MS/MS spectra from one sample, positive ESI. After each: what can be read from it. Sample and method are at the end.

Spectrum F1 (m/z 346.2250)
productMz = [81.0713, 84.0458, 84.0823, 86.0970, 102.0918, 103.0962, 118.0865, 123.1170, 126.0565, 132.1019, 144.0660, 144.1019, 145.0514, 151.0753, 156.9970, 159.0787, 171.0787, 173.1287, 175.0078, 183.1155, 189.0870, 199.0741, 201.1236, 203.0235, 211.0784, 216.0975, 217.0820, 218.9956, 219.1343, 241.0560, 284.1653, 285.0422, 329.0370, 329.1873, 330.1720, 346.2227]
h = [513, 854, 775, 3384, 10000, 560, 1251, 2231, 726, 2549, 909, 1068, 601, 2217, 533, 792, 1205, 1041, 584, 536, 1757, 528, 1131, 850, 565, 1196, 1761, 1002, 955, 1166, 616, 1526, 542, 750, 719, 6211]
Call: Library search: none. Formula: undetermined. Fragments with one fitting formula: 173.1287 C8H17N2O2+, 144.1019 C7H14NO2+, 144.0660 C6H10NO3+, 132.1019 C6H14NO2+, 123.1170 C9H15+, 118.0865 C5H12NO2+, 102.0918 C5H12NO+, 86.0970 C5H12N+. Commonly read as 86.0970 (leucine or isoleucine immonium), though other structures fit. RT 54 s.

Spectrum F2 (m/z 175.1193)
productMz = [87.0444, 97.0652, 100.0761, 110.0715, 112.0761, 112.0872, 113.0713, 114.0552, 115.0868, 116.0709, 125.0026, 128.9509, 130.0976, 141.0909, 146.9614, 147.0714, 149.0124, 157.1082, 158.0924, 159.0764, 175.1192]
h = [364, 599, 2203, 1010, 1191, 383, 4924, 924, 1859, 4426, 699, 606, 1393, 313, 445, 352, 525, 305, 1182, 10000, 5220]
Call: Ion formula C6H15N4O2+; adduct and structure open. RT 54 s.
Peak assignments: m/z 100.0761 C5H10NO+; m/z 110.0715 C5H8N3+; m/z 113.0713 C5H9N2O+; m/z 114.0552 C5H8NO2+; m/z 115.0868 C5H11N2O+; m/z 116.0709 C5H10NO2+; m/z 130.0976 C5H12N3O+; m/z 158.0924 C6H12N3O2+; m/z 175.1192 C6H15N4O2+ precursor

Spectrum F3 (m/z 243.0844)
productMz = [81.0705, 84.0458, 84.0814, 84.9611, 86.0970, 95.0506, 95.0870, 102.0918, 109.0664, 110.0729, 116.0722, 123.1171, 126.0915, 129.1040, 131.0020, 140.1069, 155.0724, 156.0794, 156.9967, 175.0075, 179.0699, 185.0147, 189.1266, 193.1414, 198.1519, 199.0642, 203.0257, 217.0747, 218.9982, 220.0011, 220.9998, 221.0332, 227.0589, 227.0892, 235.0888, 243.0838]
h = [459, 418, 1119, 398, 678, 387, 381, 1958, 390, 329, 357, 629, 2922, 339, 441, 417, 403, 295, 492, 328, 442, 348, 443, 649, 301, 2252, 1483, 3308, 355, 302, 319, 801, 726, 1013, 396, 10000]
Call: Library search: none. Formula: undetermined. Mass differences fit CH2O2 + H2O to 179.0699. Fragments with one fitting formula: 84.0814 C5H10N+, 81.0705 C6H9+. Commonly read as 84.0814 (lysine or pipecolate immonium), though other structures fit. RT 55 s.

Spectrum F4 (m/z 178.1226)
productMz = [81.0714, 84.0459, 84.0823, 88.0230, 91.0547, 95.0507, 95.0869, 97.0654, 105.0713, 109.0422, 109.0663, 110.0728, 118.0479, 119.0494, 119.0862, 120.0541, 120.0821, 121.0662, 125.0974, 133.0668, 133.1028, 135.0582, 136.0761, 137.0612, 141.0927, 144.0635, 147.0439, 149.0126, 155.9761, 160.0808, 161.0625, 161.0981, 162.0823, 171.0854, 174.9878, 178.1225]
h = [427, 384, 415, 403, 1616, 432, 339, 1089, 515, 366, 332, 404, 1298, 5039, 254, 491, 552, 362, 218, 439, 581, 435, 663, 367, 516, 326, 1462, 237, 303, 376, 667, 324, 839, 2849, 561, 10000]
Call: Ion C11H16NO+, likely [M+H]+ of C11H15NO; structure open. RT 55 s.

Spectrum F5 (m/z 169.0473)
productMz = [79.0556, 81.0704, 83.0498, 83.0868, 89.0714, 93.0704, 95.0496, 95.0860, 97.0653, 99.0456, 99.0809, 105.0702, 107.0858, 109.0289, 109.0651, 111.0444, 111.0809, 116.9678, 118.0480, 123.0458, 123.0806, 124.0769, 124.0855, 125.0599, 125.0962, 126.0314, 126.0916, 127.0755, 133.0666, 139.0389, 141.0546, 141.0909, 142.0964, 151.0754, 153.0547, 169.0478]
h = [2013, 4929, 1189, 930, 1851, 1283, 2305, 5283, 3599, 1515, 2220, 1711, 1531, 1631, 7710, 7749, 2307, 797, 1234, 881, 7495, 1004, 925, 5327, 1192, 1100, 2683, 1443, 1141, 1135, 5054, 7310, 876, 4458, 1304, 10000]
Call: Ion formula probably C6H10NaO4+. A better scan would help confirm this. Much of the strong signal is not assigned to this ion. RT 56 s.

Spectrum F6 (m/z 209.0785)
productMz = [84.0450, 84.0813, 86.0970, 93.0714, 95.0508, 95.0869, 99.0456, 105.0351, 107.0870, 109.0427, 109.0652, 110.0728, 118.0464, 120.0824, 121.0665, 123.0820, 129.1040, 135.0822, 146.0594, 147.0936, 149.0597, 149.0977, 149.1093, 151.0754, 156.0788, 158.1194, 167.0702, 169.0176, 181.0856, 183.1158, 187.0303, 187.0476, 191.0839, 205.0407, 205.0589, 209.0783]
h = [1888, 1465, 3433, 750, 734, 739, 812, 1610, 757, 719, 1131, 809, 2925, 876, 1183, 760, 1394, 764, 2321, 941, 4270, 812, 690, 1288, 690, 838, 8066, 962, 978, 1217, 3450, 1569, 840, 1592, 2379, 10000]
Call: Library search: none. Formula: undetermined. Fragments with one fitting formula: 109.0652 C7H9O+, 84.0450 C4H6NO+. Commonly read as 84.0450 (glutamate or glutamine fragment), though other structures fit. RT 56 s.

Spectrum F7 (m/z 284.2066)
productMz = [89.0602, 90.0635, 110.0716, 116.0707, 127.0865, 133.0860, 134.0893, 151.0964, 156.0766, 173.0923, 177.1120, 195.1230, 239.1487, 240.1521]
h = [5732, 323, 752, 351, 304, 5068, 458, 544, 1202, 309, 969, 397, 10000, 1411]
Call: Tentatively 3,6,9,12,15-Pentaoxaheptadecan-1-ol, CCOCCOCCOCCOCCOCCO (C12H26O6, [M+NH4]+). Likely class: Organooxygen compounds. RT 57 s.
Peak assignments: m/z 89.0602 C4H9O2+; m/z 133.0860 C6H13O3+; m/z 151.0964 C6H15O4+; m/z 239.1487 C10H23O6+
Candidates for C12H26O6 [M+NH4]+, with the chance of each: 3,6,9,12,15-Pentaoxaheptadecan-1-ol, CCOCCOCCOCCOCCOCCO: 0.53; something else: 0.47

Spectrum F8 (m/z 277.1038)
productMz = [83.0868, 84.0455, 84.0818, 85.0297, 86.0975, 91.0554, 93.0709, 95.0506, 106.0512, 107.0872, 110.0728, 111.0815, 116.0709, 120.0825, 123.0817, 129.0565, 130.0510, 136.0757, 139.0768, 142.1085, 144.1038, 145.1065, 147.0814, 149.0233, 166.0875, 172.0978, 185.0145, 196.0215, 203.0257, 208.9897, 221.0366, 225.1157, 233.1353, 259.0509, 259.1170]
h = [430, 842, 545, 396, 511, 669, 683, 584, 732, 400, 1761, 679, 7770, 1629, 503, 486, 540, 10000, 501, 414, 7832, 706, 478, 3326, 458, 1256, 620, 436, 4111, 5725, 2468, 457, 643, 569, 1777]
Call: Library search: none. Formula: undetermined. Fragments with one fitting formula: 172.0978 C8H14NO3+, 116.0709 C5H10NO2+. RT 57 s.

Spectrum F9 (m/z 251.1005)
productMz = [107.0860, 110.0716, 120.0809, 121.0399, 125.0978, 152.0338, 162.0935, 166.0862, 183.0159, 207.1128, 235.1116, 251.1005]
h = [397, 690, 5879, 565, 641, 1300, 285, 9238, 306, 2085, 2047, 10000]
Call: Ion formula probably C10H16N2NaO4+. A better scan would help confirm this. RT 58 s.
Peak assignments: m/z 107.0860 C8H11+; m/z 120.0809 C8H10N+; m/z 121.0399 C6H5N2O+; m/z 152.0338 C7H6NO3+; m/z 166.0862 C9H12NO2+; m/z 251.1005 C10H16N2NaO4+ precursor
Candidates for C10H16N2O4 [M+Na]+, with the chance of each: 3-(3,6-dioxo-5-propan-2-ylpiperazin-2-yl)propanoic acid, CC(C)C1NC(=O)C(CCC(=O)O)NC1=O: 0.23; something else: 0.77

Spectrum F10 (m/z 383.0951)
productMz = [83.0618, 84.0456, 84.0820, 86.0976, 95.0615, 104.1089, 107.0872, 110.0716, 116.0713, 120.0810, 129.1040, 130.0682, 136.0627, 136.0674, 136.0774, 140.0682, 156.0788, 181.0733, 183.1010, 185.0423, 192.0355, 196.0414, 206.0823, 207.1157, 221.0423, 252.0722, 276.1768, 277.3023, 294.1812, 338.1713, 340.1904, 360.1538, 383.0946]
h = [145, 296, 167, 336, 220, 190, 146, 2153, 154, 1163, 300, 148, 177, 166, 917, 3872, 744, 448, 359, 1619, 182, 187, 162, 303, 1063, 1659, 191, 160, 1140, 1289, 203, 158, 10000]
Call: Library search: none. Formula: undetermined. Mass differences fit C6H10O5 to 221.0423. Fragments with one fitting formula: 120.0810 C8H10N+, 110.0716 C5H8N3+. Commonly read as 120.0810 (phenylalanine immonium), 110.0716 (histidine immonium), though other structures fit. RT 59 s.

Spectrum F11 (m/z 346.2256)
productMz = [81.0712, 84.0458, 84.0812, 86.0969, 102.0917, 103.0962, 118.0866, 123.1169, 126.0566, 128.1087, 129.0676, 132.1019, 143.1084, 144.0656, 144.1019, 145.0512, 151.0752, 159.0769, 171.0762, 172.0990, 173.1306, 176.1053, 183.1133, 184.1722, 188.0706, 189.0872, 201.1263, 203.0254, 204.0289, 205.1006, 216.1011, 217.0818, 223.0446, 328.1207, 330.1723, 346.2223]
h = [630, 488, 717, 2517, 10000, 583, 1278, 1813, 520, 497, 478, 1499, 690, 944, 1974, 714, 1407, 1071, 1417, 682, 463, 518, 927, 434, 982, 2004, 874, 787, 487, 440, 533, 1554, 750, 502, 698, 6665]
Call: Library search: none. Formula: undetermined. Fragments with one fitting formula: 145.0512 C7H5N4+, 144.1019 C7H14NO2+, 144.0656 C6H10NO3+, 132.1019 C6H14NO2+, 123.1169 C9H15+, 118.0866 C5H12NO2+, 102.0917 C5H12NO+, 86.0969 C5H12N+, 84.0812 C5H10N+. Commonly read as 86.0969 (leucine or isoleucine immonium), though other structures fit. RT 59 s.

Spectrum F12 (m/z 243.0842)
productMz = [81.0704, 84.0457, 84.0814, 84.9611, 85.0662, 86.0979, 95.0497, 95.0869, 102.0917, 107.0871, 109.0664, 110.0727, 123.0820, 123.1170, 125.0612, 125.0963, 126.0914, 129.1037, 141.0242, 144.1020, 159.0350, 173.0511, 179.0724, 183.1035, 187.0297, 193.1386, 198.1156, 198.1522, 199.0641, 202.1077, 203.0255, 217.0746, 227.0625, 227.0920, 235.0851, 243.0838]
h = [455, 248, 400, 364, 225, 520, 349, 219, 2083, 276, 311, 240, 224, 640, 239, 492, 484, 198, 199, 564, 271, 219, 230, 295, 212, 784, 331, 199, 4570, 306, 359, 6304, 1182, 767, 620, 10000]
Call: Ion formula C9H16NaO6+; adduct and structure open. Another ion of the same compound would help confirm this. Much of the strong signal is not assigned to this ion. RT 60 s.

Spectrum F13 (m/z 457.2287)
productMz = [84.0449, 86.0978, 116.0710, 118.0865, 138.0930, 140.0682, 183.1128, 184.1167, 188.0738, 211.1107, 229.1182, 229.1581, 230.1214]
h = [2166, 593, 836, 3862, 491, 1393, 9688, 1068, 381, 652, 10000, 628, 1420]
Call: Ion formula probably C20H33N4O8+. Likely class: Carboxylic acids and derivatives. RT 60 s.
Peak assignments: m/z 84.0449 C4H6NO+; m/z 116.0710 C5H10NO2+; m/z 118.0865 C5H12NO2+; m/z 183.1128 C9H15N2O2+; m/z 229.1182 C10H17N2O4+

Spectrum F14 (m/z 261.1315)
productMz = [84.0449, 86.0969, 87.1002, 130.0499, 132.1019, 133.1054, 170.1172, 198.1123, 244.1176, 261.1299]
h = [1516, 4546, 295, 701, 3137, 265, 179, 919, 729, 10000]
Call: Likely inorganic or metal-containing ion. A better scan would help confirm this. RT 63 s.

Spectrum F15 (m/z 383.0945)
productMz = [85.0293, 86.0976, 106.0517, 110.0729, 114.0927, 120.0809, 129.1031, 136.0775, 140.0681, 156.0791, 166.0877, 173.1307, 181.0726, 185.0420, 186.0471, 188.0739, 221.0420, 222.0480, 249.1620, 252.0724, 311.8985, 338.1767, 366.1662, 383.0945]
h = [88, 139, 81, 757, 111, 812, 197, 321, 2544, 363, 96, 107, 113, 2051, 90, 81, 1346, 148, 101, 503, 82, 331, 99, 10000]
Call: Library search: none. Formula: undetermined. Mass differences fit C6H10O5 to 221.0420. Fragments with one fitting formula: 129.1031 C6H13N2O+, 120.0809 C8H10N+. Commonly read as 120.0809 (phenylalanine immonium), though other structures fit. RT 64 s.

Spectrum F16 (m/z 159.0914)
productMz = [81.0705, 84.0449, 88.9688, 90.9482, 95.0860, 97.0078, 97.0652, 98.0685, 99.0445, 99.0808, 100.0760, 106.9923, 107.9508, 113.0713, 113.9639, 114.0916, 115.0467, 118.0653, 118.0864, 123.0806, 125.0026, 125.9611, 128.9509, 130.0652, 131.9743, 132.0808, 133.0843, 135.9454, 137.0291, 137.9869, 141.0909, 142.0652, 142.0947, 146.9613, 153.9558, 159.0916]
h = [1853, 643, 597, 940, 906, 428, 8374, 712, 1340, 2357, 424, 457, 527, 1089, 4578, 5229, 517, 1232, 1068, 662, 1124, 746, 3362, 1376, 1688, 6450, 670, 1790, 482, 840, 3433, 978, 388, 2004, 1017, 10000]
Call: Ion formula C10H11N2+; adduct and structure open. A better scan would help confirm this. Much of the strong signal is not assigned to this ion. RT 65 s.

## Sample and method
Listed for the study as a whole: Homo sapiens, environmental samples
Acquired on: Orbitrap (Q-Exactive)
Preparation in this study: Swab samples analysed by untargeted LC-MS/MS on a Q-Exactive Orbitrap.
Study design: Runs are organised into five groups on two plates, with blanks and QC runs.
Run details: material: swab
